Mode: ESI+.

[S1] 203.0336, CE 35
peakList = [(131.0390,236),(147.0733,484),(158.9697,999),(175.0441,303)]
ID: Composition C11H7O4+; not identified further. This scan alone may not settle the call. Some main peaks are unassigned, so the spectrum may be mixed. Observed at 87.5 min.

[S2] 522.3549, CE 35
peakList = [(184.1099,999,"C6H19NO3P+"),(337.2792,139),(504.3568,640)]
ID: Tentative composition C26H53NO7P+. Observed at 87.5 min.

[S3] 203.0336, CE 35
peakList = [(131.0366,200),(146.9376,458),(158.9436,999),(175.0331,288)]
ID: Reads as inorganic or metal-containing ion. Observed at 87.5 min.

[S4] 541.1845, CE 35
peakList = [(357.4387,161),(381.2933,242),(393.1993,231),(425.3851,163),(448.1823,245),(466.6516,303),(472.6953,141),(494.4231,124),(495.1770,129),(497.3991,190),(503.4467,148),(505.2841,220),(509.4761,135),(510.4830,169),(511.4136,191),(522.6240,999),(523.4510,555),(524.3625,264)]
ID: Tentative composition C32H29O8+. Another ion of the same compound would help confirm this. Some main peaks are unassigned, so the spectrum may be mixed. Observed at 87.5 min.

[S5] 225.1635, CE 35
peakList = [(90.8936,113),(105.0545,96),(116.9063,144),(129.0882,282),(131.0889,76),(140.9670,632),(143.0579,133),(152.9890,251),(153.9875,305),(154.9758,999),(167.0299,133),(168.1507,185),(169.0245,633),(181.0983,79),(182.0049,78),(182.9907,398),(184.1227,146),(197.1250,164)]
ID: Unassigned. Observed at 87.5 min.

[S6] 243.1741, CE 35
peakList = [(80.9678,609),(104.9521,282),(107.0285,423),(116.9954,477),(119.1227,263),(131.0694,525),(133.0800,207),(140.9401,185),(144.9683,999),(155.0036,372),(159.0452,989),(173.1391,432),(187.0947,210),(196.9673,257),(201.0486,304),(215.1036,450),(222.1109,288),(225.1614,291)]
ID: Unknown. Observed at 87.6 min.

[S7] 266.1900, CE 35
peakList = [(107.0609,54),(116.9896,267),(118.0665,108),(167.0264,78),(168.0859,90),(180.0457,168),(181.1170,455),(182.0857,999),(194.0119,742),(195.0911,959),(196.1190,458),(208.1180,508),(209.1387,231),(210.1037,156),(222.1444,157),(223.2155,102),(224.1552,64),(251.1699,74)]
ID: Tentative composition C19H24N+. Another ion of the same compound would help confirm this. Some main peaks are unassigned, so the spectrum may be mixed. Observed at 87.6 min.

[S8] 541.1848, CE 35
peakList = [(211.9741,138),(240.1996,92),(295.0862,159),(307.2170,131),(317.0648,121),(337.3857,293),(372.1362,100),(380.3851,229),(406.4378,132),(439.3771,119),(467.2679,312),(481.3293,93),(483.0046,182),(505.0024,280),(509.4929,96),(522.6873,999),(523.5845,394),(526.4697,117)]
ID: Tentative composition C32H29O8+. Another ion of the same compound would help confirm this. Some main peaks are unassigned, so the spectrum may be mixed. Observed at 87.6 min.

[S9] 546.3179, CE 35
peakList = [(319.2302,35),(337.3542,31),(380.2622,29),(387.3655,30),(405.2998,999,"C25H41O4+"),(448.4060,22),(503.2515,28),(527.7158,32),(528.3290,113)]
ID: Tentative composition C27H49NO8P+. This scan alone may not settle the call. Observed at 87.6 min.

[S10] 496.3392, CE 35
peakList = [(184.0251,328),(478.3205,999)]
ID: Composition C24H51NO7P+; not identified further. This scan alone may not settle the call. Some main peaks are unassigned, so the spectrum may be mixed. Observed at 87.7 min.

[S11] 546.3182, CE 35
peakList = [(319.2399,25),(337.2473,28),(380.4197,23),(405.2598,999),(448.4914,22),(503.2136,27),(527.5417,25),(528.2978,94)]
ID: Tentative composition C27H49NO8P+. This scan alone may not settle the call. Observed at 87.7 min.

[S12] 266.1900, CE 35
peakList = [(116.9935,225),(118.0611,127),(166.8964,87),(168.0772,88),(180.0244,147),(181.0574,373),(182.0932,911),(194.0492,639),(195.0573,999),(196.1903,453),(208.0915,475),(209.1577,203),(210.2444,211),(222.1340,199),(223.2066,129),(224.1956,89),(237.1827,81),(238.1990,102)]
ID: Tentative composition C19H24N+. Another ion of the same compound would help confirm this. Some main peaks are unassigned, so the spectrum may be mixed. Observed at 87.7 min.

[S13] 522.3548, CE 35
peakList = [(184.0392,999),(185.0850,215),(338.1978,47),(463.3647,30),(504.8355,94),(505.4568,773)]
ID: Tentative composition C26H53NO7P+. This scan alone may not settle the call. Observed at 87.7 min.

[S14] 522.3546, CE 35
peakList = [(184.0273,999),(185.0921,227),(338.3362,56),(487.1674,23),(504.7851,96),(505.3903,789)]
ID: Tentative composition C26H53NO7P+. This scan alone may not settle the call. Observed at 87.7 min.

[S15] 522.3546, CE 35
peakList = [(184.0292,999,"C8H9O3P+•"),(185.0189,203),(338.3682,22),(505.3273,703,"C26H50O7P+ (NH3 lost)")]
ID: Tentative composition C26H53NO7P+. This scan alone may not settle the call. Observed at 87.7 min.

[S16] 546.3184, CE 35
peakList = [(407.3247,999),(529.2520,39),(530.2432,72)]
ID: Tentative composition C27H49NO8P+. This scan alone may not settle the call. Observed at 87.7 min.

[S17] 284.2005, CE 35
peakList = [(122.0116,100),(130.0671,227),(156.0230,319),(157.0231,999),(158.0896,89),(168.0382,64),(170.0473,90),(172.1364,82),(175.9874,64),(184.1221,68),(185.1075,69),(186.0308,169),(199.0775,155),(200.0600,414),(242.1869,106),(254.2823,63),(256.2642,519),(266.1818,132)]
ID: Composition C19H26NO+; not identified further. This scan alone may not settle the call. Some main peaks are unassigned, so the spectrum may be mixed. Observed at 87.8 min.

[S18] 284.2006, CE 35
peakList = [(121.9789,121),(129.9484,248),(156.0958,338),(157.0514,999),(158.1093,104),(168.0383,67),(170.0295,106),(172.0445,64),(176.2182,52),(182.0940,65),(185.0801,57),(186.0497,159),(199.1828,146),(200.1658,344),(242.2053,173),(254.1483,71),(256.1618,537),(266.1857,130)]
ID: Composition C19H26NO+; not identified further. This scan alone may not settle the call. Some main peaks are unassigned, so the spectrum may be mixed. Observed at 87.8 min.

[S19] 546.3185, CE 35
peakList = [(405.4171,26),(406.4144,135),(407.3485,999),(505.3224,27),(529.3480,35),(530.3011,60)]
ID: Tentative composition C27H49NO8P+. This scan alone may not settle the call. Observed at 87.8 min.

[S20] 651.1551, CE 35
peakList = [(271.0824,999,"C12H15O7+"),(403.1832,27),(432.9836,47),(475.1851,40),(483.1722,21),(519.0642,769),(565.0841,55,"C24H21O16+ (C5H10O lost)")]
ID: Composition C29H31O17+; not identified further. This scan alone may not settle the call. Observed at 87.8 min.

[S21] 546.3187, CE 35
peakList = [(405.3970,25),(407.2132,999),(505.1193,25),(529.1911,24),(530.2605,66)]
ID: Tentative composition C27H49NO8P+. This scan alone may not settle the call. Some main peaks are unassigned, so the spectrum may be mixed. Observed at 87.9 min.

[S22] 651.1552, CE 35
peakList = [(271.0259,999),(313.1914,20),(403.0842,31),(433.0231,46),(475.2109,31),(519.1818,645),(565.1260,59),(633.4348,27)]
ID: Composition C29H31O17+; not identified further. This scan alone may not settle the call. Observed at 87.9 min.

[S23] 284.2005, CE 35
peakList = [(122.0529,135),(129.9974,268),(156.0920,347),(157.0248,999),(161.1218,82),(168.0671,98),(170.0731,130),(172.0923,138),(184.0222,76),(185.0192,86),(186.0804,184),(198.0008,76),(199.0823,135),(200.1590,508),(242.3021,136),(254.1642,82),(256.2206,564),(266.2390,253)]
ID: Composition C19H26NO+; not identified further. This scan alone may not settle the call. Some main peaks are unassigned, so the spectrum may be mixed. Observed at 87.9 min.

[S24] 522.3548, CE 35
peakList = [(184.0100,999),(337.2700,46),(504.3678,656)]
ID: Composition C26H53NO7P+; not identified further. This scan alone may not settle the call. Some main peaks are unassigned, so the spectrum may be mixed. Observed at 87.9 min.

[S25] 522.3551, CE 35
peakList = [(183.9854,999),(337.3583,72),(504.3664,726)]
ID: Composition C26H53NO7P+; not identified further. This scan alone may not settle the call. Some main peaks are unassigned, so the spectrum may be mixed. Observed at 87.9 min.

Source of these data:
Listed for the study as a whole: Petroselinum crispum, blank sample
Acquired on: LTQ-FT (Thermo Fisher Scientific)
Sample metadata: organism: Petroselinum crispum; cultivar: Paramount; treatment: greenhouse grown, 34S labeled; tissue: shoot
Project: LC-MS analysis of parsley
